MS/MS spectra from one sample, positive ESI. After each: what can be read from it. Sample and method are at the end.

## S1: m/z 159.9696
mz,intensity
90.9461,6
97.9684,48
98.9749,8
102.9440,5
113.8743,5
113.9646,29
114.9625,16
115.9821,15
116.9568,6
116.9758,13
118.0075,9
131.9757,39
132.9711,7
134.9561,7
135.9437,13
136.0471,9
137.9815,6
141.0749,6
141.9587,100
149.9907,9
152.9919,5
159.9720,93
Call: Reads as inorganic or metal-containing ion. Observed at 3.8 min.

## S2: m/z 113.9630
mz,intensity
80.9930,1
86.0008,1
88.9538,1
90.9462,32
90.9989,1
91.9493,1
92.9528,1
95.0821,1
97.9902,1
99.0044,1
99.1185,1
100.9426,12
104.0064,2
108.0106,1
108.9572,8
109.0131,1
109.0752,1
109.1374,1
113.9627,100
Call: Reads as inorganic or metal-containing ion. This scan alone may not settle the call. Observed at 3.8 min.

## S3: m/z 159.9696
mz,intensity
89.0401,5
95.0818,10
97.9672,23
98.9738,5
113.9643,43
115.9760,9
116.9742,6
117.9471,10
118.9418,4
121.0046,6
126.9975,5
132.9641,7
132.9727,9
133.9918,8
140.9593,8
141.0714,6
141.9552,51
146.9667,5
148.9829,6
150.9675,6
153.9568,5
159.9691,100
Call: Reads as inorganic or metal-containing ion. This scan alone may not settle the call. Observed at 3.8 min.

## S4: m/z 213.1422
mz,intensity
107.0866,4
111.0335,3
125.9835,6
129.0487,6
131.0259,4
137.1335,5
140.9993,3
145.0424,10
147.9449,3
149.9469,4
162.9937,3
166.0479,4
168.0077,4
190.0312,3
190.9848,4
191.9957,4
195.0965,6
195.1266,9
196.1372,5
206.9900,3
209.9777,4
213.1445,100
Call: No formula scored well. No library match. Observed at 3.8 min.

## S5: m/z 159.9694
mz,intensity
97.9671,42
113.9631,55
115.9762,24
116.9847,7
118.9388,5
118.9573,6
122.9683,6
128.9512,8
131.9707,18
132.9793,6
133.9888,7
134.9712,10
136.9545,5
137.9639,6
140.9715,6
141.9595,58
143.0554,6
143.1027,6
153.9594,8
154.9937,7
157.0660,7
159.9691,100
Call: Reads as inorganic or metal-containing ion. Observed at 3.8 min.

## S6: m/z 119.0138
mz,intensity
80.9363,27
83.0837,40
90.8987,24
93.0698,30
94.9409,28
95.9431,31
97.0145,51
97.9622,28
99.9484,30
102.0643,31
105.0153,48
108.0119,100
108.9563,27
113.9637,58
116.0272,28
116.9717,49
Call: No formula scored well. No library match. Observed at 3.9 min.

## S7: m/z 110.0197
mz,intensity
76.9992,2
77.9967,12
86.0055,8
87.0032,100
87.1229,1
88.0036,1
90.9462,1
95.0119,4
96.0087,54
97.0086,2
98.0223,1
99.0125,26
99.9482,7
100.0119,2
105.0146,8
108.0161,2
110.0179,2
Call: Probably not a sample metabolite as such: magnesium adduct ion, MgC2H7O2Na+. Observed at 3.9 min.

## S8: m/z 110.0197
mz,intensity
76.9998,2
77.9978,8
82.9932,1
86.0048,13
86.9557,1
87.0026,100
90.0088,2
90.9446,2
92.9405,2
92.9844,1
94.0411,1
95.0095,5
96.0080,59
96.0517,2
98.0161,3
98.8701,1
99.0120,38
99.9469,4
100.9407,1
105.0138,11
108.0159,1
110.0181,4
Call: Probably not a sample metabolite as such: magnesium adduct ion, MgC2H7O2Na+. Observed at 3.9 min.

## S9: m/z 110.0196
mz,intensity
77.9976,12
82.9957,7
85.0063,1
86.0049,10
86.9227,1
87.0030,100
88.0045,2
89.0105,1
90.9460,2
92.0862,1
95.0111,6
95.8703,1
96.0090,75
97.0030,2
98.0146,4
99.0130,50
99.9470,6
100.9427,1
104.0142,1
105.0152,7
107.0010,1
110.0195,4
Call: Probably not a sample metabolite as such: magnesium adduct ion, MgC2H7O2Na+. Observed at 4.0 min.

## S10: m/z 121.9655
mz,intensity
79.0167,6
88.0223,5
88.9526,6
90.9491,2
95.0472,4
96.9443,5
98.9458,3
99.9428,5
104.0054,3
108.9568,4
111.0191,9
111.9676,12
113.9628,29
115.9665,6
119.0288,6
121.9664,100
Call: Reads as inorganic or metal-containing ion. This scan alone may not settle the call. Observed at 4.0 min.

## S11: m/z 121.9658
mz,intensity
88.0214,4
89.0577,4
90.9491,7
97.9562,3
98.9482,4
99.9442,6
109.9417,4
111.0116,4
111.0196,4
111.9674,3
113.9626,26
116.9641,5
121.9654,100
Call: Reads as inorganic or metal-containing ion. Observed at 4.0 min.

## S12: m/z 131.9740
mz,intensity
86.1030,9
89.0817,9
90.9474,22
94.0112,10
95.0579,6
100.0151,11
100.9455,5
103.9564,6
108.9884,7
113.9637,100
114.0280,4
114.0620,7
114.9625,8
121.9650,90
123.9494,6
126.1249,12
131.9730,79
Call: Reads as inorganic or metal-containing ion. Observed at 4.0 min.

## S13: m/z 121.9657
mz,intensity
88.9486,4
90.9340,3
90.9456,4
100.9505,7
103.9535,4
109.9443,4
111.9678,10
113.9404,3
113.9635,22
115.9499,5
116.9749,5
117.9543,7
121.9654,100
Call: Reads as inorganic or metal-containing ion. Observed at 4.0 min.

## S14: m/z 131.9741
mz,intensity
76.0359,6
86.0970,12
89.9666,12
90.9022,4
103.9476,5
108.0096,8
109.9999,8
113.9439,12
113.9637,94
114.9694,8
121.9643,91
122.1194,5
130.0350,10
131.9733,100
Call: Reads as inorganic or metal-containing ion. Observed at 4.0 min.

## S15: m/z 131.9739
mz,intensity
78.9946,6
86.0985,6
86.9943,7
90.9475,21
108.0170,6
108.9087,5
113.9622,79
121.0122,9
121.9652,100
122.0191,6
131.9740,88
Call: Reads as inorganic or metal-containing ion. Observed at 4.1 min.

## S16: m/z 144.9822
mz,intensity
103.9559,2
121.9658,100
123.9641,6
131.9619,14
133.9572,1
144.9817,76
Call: Reads as inorganic or metal-containing ion. Observed at 4.1 min.

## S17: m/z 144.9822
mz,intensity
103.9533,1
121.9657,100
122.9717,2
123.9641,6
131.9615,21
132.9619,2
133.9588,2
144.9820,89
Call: Reads as inorganic or metal-containing ion. Observed at 4.1 min.

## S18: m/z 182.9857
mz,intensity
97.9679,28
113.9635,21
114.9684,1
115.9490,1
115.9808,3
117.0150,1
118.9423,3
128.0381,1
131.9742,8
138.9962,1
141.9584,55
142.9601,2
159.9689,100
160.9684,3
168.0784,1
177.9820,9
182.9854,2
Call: Reads as inorganic or metal-containing ion. Observed at 4.1 min.

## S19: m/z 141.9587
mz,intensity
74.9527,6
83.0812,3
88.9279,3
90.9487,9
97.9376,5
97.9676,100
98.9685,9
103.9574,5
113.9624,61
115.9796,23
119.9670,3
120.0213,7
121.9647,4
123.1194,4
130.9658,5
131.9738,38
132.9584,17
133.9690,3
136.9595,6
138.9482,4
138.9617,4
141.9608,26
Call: Reads as inorganic or metal-containing ion. Observed at 4.1 min.

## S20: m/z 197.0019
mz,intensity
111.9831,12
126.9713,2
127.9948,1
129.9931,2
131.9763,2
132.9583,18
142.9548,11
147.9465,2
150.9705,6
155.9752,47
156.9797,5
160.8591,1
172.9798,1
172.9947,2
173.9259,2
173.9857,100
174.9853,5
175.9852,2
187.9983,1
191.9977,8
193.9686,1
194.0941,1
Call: Reads as inorganic or metal-containing ion. Observed at 4.1 min.

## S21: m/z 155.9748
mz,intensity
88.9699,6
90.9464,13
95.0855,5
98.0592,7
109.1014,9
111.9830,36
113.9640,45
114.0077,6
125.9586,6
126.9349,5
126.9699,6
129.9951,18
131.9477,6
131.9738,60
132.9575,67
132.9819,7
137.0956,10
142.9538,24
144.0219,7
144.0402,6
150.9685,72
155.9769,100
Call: Reads as inorganic or metal-containing ion. Observed at 4.1 min.

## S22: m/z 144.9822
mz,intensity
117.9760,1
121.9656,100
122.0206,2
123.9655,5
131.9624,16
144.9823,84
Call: Reads as inorganic or metal-containing ion. Observed at 4.1 min.

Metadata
MS platform: maXis
Run type: blank
Data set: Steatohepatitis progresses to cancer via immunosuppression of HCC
Tags: HCC, NAFLD, NASH
